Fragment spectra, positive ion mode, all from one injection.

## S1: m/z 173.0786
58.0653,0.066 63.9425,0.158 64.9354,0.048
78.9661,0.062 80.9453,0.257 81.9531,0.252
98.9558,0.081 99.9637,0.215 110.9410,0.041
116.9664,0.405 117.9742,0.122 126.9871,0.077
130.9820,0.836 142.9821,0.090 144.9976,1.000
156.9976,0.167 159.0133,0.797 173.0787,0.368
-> Ion formula probably C6H14NaO4+. Some main peaks are unassigned, so the spectrum may be mixed. It comes off at 30.7 min.

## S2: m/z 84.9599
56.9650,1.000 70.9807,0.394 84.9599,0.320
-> Probably not a sample metabolite as such: calcium adduct ion, CaCHO2+. It comes off at 30.7 min.

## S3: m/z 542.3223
86.0966,0.193[C5H12N+] 104.1071,1.000[C5H14NO+] 146.9818,0.229[C2H5NaO4P+]
337.2741,0.085[C21H37O3+] 483.2487,0.809[C23H41NaO7P+ loss of C3H9N] 542.3225,0.430[C26H50NNaO7P+ (precursor)]
-> C26H50NNaO7P+; most likely C26H50NO7P as [M+Na]+. No structure assigned. Likely class: Glycerophospholipids. It comes off at 30.7 min.

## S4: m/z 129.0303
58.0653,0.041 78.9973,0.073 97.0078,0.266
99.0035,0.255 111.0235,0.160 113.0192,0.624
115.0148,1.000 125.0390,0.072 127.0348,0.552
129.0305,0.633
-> Probably not a sample metabolite as such: magnesium adduct ion, MgC6H5N2+. It comes off at 30.7 min.

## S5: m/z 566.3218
86.0968,0.165[C5H12N+] 104.1073,1.000[C5H14NO+] 146.9820,0.173[C2H5NaO4P+]
507.2481,0.901[C25H41NaO7P+ loss of C3H9N] 566.3215,0.380[C28H50NNaO7P+ (precursor)]
-> A weak lead: LPC 20:4, C28H50NO7P, [M+Na]+. It comes off at 30.7 min.

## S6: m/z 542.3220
86.0967,0.301[C5H12N+] 104.1072,1.000[C5H14NO+] 105.1106,0.097
124.9999,0.129[C2H6O4P+] 146.9819,0.053 184.0734,0.934[C5H15NO4P+]
484.2516,0.079 485.2545,0.270[C24H40NO7P+•] 526.3292,0.074
-> Probably LPC 20:5, C28H48NO7P, as [M+H]+. It comes off at 30.7 min.

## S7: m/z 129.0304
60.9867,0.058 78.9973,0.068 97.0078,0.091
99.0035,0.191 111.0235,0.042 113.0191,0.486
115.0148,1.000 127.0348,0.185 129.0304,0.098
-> Probably not a sample metabolite as such: magnesium adduct ion, MgC6H5N2+. It comes off at 30.8 min.

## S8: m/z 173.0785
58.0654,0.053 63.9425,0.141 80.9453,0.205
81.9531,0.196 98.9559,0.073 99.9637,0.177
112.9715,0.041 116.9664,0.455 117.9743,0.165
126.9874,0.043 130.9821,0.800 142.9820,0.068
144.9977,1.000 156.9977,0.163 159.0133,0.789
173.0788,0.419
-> Ion formula probably C6H14NaO4+. Some main peaks are unassigned, so the spectrum may be mixed. It comes off at 30.8 min.

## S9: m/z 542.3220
86.0966,0.190[C5H12N+] 104.1072,1.000[C5H14NO+] 146.9819,0.206[C2H5NaO4P+]
337.2737,0.078[C21H37O3+] 483.2479,0.792[C23H41NaO7P+ loss of C3H9N] 542.3212,0.417[C26H50NNaO7P+ (precursor)]
-> C26H50NNaO7P+; most likely C26H50NO7P as [M+Na]+. No structure assigned. Likely class: Glycerophospholipids. It comes off at 30.8 min.

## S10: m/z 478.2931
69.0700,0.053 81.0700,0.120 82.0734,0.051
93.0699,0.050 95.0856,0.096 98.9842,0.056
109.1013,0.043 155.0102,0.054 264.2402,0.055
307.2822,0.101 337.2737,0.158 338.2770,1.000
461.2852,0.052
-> Ion formula probably C23H45NO7P+. It comes off at 30.8 min.

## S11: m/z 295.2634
57.0700,0.232[C4H9+] 67.0544,0.519[C5H7+] 69.0701,0.833[C5H9+]
79.0544,0.230[C6H7+] 81.0701,0.990[C6H9+] 83.0857,0.652[C6H11+]
91.0544,0.319[C7H7+] 93.0701,0.407[C7H9+] 95.0857,1.000[C7H11+]
97.1013,0.463[C7H13+ loss of C12H22O2] 105.0701,0.333[C8H9+ loss of C11H26O2] 107.0857,0.289[C8H11+ loss of C11H24O2]
109.1014,0.531[C8H13+ loss of C11H22O2] 119.0857,0.348[C9H11+ loss of C10H24O2] 121.1012,0.328[C9H13+ loss of C10H22O2]
123.1169,0.240[C9H15+ loss of C10H20O2] 133.1013,0.376[C10H13+ loss of C9H22O2] 135.1170,0.219[C10H15+ loss of C9H20O2]
147.1169,0.231[C11H15+ loss of C8H20O2] 161.1327,0.194[C12H17+ loss of C7H18O2] 245.2265,0.510[C18H29+ loss of CH6O2]
263.2371,0.299[C18H31O+ loss of CH4O]
-> A weak lead: FA 18:1;O methyl ester, C19H36O3, [M+H-H2O]+. It comes off at 30.8 min.

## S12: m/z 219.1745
55.0545,0.021[C4H7+ loss of C11H16O] 57.0700,0.500[C4H9+ loss of C11H14O] 91.0544,0.031[C7H7+ loss of C8H16O]
95.0494,0.049[C6H7O+ loss of C9H16] 105.0449,0.051 105.0700,0.055[C8H9+ loss of C7H14O]
107.0857,0.031[C8H11+ loss of C7H12O] 119.0857,0.099[C9H11+ loss of C6H12O] 121.0651,0.022[C8H9O+ loss of C7H14]
123.0804,0.028[C8H11O+ loss of C7H12] 131.0857,0.037[C10H11+ loss of C5H12O] 133.1015,0.044[C10H13+ loss of C5H10O]
135.0806,0.045[C9H11O+ loss of C6H12] 161.1324,0.028[C12H17+ loss of C3H6O] 163.1120,0.092[C11H15O+ loss of C4H8]
177.1277,0.021[C12H17O+ loss of C3H6] 203.1434,0.112[C14H19O+ loss of CH4] 219.1747,1.000[C15H23O+ (precursor)]
-> [M+H-H2O]+ of C15H24O2; best candidate, uncertain: 3,5-Di-tert-butyl-4-hydroxybenzyl alcohol, CC(C)(C)c1cc(CO)cc(C(C)(C)C)c1O. It comes off at 30.8 min.
Ranked candidates: 0.53 3,5-Di-tert-butyl-4-hydroxybenzyl alcohol, CC(C)(C)c1cc(CO)cc(C(C)(C)C)c1O as [M+H-H2O]+; 0.05 C=C1C=C(C(C)(C)C)C(=O)C(C(C)(C)C)=C1 as [M+H]+; 0.42 other

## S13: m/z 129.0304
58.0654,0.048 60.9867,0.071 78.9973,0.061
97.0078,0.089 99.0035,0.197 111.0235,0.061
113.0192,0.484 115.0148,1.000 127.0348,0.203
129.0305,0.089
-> Probably not a sample metabolite as such: magnesium adduct ion, MgC6H5N2+. It comes off at 30.8 min.

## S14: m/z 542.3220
86.0966,0.197[C5H12N+] 104.1071,1.000[C5H14NO+] 146.9818,0.212[C2H5NaO4P+]
337.2740,0.078[C21H37O3+] 483.2485,0.795[C23H41NaO7P+ loss of C3H9N] 542.3222,0.403[C26H50NNaO7P+ (precursor)]
-> C26H50NNaO7P+; most likely C26H50NO7P as [M+Na]+. No structure assigned. Likely class: Glycerophospholipids. It comes off at 30.8 min.

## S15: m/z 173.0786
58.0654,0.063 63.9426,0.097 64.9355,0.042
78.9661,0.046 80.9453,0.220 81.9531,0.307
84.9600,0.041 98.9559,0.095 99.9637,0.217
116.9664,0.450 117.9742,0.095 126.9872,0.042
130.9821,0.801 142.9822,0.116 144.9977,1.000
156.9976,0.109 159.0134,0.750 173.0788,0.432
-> Ion formula probably C6H14NaO4+. Some main peaks are unassigned, so the spectrum may be mixed. It comes off at 30.8 min.

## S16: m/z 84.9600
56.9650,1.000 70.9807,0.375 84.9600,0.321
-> Probably not a sample metabolite as such: calcium adduct ion, CaCHO2+. It comes off at 30.8 min.

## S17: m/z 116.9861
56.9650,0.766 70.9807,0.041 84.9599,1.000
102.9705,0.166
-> Reads as inorganic or metal-containing ion. It comes off at 30.8 min.

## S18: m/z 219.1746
57.0700,0.415[C4H9+ loss of C11H14O] 72.8752,0.028 73.9412,0.029
75.9037,0.025 91.0545,0.037[C7H7+ loss of C8H16O] 95.0493,0.105[C6H7O+ loss of C9H16]
105.0449,0.100 119.0857,0.074[C9H11+ loss of C6H12O] 133.1010,0.038[C10H13+ loss of C5H10O]
141.0006,0.030 156.0808,0.042 163.1121,0.075[C11H15O+ loss of C4H8]
186.0788,0.045 203.1432,0.154[C14H19O+ loss of CH4] 208.0671,0.029
219.1747,1.000[C15H23O+ (precursor)]
-> C15H23O+; most likely C15H22O as [M+H]+. No structure assigned. It comes off at 30.8 min.
Ranked candidates: 0.14 3,5-Di-tert-butylbenzaldehyde, CC(C)(C)c1cc(C=O)cc(C(C)(C)C)c1 as [M+H]+; 0.03 3,5-Di-tert-butyl-4-hydroxybenzyl alcohol, CC(C)(C)c1cc(CO)cc(C(C)(C)C)c1O as [M+H-H2O]+; 0.83 other

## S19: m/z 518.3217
86.0966,0.324[C5H12N+] 104.1072,0.742[C5H14NO+] 124.9999,0.122[C2H6O4P+]
146.9819,0.148 184.0734,1.000[C5H15NO4P+] 315.2803,0.063
461.2547,0.150[C22H40NO7P+•] 502.3294,0.090
-> C26H49NO7P+; most likely C26H48NO7P as [M+H]+. No structure assigned. Likely class: Glycerophospholipids. It comes off at 30.8 min.

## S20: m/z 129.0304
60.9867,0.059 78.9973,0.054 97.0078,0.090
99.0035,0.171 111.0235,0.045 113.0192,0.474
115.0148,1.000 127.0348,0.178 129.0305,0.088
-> Probably not a sample metabolite as such: magnesium adduct ion, MgC6H5N2+. It comes off at 30.9 min.

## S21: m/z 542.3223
86.0966,0.179[C5H12N+] 104.1072,1.000[C5H14NO+] 146.9819,0.211[C2H5NaO4P+]
337.2742,0.085[C21H37O3+] 483.2487,0.821[C23H41NaO7P+ loss of C3H9N] 542.3224,0.393[C26H50NNaO7P+ (precursor)]
-> C26H50NNaO7P+; most likely C26H50NO7P as [M+Na]+. No structure assigned. It comes off at 30.9 min.

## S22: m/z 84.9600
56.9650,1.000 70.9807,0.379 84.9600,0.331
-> Probably not a sample metabolite as such: calcium adduct ion, CaCHO2+. It comes off at 30.9 min.

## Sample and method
Sample origin: Mus musculus
MS platform: Orbitrap ID-X
Preparation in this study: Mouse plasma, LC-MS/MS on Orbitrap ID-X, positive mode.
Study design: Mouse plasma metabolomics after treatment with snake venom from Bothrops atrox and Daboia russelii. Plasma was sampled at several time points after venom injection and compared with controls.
Sample metadata: method: positive mode, Orbitrap ID-X; treatment: Bothrops atrox venom; time: 24 h; material: plasma
Study: Snake Metabolomics bothrops Daboia
